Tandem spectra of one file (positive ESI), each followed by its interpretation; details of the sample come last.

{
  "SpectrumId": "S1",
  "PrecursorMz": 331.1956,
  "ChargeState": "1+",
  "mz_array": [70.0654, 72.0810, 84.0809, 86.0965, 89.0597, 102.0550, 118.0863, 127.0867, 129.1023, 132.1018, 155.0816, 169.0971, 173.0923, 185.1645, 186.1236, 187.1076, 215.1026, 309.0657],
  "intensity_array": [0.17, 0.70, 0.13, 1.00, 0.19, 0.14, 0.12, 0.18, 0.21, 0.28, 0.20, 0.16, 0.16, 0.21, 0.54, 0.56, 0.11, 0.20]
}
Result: Fragment formulas: 187.1076 C8H15N2O3+, 186.1236 C8H16N3O2+, 185.1645 C10H21N2O+, 132.1018 C6H14NO2+, 86.0965 C5H12N+, 72.0810 C4H10N+. Likely formula C14H26N4O5 ([M+H]+, ion C14H27N4O5+). (p = 0.89). Retention time: 0.8 min.
Possible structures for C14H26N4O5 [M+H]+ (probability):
  0.06 Gln-Ala-Ile, CCC(C)C(NC(=O)C(C)NC(=O)C(N)CCC(N)=O)C(=O)O
  0.05 Gln-Ala-Leu, CC(C)CC(NC(=O)C(C)NC(=O)C(N)CCC(N)=O)C(=O)O
  0.89 other

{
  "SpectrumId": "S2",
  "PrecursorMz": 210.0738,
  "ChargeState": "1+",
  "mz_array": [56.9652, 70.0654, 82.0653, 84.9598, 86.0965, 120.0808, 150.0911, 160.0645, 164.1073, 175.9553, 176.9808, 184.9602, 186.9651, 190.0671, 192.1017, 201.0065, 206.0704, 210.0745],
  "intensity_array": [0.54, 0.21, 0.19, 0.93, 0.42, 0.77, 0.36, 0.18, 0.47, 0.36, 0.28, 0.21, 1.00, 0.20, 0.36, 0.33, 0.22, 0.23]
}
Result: Ion formula probably C8H13NNaO4+. This ion alone may not settle the call. Much of the strong signal is not assigned to this ion. Retention time: 2.0 min.

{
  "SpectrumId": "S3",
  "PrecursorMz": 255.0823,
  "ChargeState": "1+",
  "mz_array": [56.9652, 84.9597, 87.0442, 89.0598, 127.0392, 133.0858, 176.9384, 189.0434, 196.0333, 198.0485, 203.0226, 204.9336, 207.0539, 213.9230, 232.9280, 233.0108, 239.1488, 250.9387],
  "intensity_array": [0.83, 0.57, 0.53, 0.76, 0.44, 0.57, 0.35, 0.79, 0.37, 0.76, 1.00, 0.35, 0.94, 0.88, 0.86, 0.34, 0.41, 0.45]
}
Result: Small ions: 127.0392 C6H7O3+, 89.0598 C4H9O2+, 87.0442 C4H7O2+. Commonly read as 89.0598 (polyethylene glycol unit), though other structures fit. Retention time: 1.6 min.

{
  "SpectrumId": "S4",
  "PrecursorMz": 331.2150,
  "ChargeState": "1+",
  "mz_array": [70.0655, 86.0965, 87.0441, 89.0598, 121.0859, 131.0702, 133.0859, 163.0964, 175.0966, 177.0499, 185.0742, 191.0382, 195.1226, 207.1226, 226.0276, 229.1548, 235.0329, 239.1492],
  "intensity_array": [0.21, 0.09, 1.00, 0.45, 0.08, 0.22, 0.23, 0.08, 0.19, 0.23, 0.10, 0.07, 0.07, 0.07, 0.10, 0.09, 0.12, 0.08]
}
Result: Small ions: 131.0702 C6H11O3+, 89.0598 C4H9O2+, 87.0441 C4H7O2+, 86.0965 C5H12N+, 70.0655 C4H8N+. Commonly read as 89.0598 (polyethylene glycol unit), 70.0655 (proline immonium), though other structures fit. Retention time: 1.7 min.

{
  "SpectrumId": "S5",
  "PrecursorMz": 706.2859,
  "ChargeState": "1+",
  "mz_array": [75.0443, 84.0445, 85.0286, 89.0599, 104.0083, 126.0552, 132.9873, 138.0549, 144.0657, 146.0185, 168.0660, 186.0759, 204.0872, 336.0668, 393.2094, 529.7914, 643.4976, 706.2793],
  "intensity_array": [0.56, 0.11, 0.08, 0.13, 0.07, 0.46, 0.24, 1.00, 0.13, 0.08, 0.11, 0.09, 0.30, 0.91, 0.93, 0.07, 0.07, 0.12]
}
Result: Small ions: 144.0657 C6H10NO3+, 138.0549 C7H8NO2+, 126.0552 C6H8NO2+, 89.0599 C4H9O2+, 75.0443 C3H7O2+. Retention time: 2.0 min.

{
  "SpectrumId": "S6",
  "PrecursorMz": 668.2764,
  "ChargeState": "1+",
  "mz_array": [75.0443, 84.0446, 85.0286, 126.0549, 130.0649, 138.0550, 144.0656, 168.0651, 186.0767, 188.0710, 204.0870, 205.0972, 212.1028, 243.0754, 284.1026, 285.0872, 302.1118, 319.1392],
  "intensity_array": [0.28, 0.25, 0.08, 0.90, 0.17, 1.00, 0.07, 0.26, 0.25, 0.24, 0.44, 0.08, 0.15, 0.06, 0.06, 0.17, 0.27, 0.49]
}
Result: Likely formula C29H41N5O13 ([M+H]+, ion C29H42N5O13+). (p = 0.89). Retention time: 1.8 min.

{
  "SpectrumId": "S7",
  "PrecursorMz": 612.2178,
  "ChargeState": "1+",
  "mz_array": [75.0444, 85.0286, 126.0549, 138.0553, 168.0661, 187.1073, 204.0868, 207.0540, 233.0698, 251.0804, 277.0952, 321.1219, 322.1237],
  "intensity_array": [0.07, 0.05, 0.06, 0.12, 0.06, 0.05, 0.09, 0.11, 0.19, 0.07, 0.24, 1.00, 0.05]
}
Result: Small ions: 168.0661 C8H10NO3+, 138.0553 C7H8NO2+, 126.0549 C6H8NO2+, 85.0286 C4H5O2+, 75.0444 C3H7O2+. Retention time: 1.0 min.

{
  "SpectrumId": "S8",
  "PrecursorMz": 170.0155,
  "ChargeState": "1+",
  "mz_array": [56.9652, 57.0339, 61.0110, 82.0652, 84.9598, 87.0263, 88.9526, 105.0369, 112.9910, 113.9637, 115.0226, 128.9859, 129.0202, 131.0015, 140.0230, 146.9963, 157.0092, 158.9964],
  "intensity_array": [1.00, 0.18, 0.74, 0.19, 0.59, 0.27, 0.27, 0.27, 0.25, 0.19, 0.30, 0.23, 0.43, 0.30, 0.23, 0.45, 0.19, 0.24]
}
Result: Not annotated. Retention time: 0.7 min.

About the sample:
Sample origin: Homo sapiens
Instrument: Q Exactive
Study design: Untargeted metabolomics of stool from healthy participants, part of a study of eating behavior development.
Extract: ethanol-water (9:1)
Method: C18 RP-UHPLC, Q Exactive, positive mode
Clinical group: healthy
Material: stool
Title: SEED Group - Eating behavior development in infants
